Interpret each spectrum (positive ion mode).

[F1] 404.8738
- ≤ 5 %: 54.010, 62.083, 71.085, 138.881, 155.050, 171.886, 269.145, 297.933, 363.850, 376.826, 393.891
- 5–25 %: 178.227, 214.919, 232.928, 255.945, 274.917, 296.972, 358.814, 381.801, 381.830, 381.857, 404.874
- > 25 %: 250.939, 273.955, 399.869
Reads as inorganic or metal-containing ion. CE 15.

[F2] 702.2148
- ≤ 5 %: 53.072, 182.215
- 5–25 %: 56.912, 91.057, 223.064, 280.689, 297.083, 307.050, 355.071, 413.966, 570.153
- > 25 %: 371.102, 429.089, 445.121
Reads as siloxane background ion. CE 15.

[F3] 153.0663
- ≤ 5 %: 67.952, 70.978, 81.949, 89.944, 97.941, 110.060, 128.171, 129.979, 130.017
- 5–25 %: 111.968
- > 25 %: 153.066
Neutral losses: HNCO to 110.060. Small ions: 110.060 C6H8NO+. CE 20.

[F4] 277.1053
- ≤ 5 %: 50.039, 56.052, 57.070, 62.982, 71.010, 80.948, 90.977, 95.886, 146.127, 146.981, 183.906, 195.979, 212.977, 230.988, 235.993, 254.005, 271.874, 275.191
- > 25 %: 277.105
Reads as inorganic or metal-containing ion. This scan alone may not settle the call. CE 20.

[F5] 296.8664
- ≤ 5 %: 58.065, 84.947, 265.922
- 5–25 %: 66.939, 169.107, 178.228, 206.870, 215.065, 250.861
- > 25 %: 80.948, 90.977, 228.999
Reads as inorganic or metal-containing ion. CE 20.

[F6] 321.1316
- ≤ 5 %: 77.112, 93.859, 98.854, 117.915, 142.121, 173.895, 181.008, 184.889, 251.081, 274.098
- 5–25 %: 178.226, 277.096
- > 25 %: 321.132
Tentative composition C12H26KO7+. Another ion of the same compound would help confirm this. CE 20.

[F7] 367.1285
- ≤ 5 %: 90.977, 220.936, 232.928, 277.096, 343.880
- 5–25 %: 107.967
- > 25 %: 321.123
Reads as metal adduct ion. CE 20.

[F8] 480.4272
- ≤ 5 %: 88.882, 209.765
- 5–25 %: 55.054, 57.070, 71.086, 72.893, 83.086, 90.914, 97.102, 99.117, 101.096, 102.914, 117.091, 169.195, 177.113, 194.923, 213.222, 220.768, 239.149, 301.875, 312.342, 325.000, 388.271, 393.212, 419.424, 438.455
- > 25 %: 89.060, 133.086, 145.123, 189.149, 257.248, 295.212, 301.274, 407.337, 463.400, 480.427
Neutral losses: NH3 to 463.400. Small ions: 169.195 C12H25+, 145.123 C8H17O2+, 133.086 C6H13O3+, 117.091 C6H13O2+, 101.096 C6H13O+, 99.117 C7H15+, 97.102 C7H13+, 89.060 C4H9O2+, 83.086 C6H11+, 71.086 C5H11+, 57.070 C4H9+, 55.054 C4H7+. Often a marker: 133.086 (polyethylene glycol unit), 89.060 (polyethylene glycol unit); isomers are possible. CE 20.

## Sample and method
Source given for the study: Homo sapiens
Study: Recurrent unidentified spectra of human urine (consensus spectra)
